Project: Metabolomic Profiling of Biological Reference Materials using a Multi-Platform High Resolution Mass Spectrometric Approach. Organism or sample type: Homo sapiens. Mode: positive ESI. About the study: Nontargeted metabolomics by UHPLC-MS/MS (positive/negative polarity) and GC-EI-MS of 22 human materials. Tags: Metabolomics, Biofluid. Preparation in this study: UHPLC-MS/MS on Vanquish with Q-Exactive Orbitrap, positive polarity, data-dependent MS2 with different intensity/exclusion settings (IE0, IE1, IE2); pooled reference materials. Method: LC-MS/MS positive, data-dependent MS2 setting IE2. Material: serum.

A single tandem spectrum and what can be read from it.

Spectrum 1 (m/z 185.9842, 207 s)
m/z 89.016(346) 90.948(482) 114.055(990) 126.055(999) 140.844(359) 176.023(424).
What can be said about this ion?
Probably not a sample metabolite as such: iron adduct ion, FeC5H8NO3+. This scan alone may not settle the call.
